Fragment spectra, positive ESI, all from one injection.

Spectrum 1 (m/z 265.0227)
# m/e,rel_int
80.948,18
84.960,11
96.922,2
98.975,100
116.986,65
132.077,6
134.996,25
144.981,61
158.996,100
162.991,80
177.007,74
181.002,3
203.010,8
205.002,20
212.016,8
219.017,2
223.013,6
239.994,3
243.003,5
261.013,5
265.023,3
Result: Reads as calcium adduct ion (CaC7H13O8+). It comes off at 0.3 min.

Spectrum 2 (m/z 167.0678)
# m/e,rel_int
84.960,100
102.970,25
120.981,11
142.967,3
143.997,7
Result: Likely inorganic or metal-containing ion. It comes off at 1.5 min.

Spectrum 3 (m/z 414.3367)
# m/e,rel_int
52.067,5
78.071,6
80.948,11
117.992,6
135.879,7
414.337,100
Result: Best ion formula, uncertain: C27H44NO2+. It comes off at 4.2 min.

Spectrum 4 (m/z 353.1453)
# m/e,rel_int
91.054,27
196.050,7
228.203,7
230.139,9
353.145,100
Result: Composition C25H22P+; not identified further. This scan alone may not settle the call. It comes off at 4.7 min.

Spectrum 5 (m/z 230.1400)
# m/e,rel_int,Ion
82.065,2,C5H8N+ (loss of C7H8N4)
116.926,2,
124.087,10,C6H10N3+ (loss of C6H6N2)
148.086,14,C8H10N3+ (loss of C4H6N2)
189.114,3,C10H13N4+ (loss of C2H3N)
230.140,100,C12H16N5+ (precursor)
Result: Best ion formula, uncertain: C12H16N5+. It comes off at 7.1 min.

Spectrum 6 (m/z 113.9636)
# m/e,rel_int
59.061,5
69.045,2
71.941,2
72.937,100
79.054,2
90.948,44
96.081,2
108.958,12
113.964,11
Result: Reads as iron adduct ion (FeC2H4NO+). It comes off at 8.2 min.

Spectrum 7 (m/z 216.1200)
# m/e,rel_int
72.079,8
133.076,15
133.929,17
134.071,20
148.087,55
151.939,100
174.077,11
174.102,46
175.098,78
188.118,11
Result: Fragments with one fitting formula: 148.087 C8H10N3+, 134.071 C7H8N3+, 133.076 C8H9N2+. No confident formula. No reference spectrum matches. It comes off at 11.7 min.

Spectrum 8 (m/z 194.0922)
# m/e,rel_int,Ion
58.066,31,C3H8N+ (loss of C6H4N2O2)
107.049,6,C7H7O+ (loss of C2H5N3O)
111.092,3,
124.087,3,
135.044,100,C8H7O2+ (loss of CH5N3)
135.091,6,C8H11N2+ (loss of CHNO2)
136.048,3,
136.087,3,
148.977,4,
151.098,2,
152.082,7,C7H10N3O+ (loss of C2H2O)
152.093,4,
152.118,7,
153.077,2,
176.082,7,C9H10N3O+ (loss of H2O)
Result: Likely formula C9H11N3O2 ([M+H]+, ion C9H12N3O2+). It comes off at 11.8 min.

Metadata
Organism: Homo sapiens
Mass spectrometer: Q Exactive
Preparation in this study: Plasma extracted with methanol-water (4:1) with sulfa-drug internal standards; reverse-phase C18 LC-MS/MS on Q Exactive, positive electrospray.
Time: Visit2
Extract: methanol-water (4:1)
Material: blood plasma
Method: C18 positive mode Q Exactive
Sampling clock time: 5:20
Clinical group: sleep deprivation
Data set: ONR Primary - Human-Plasma
Tags: GNPS, metabolomics, sleep, humans
Repository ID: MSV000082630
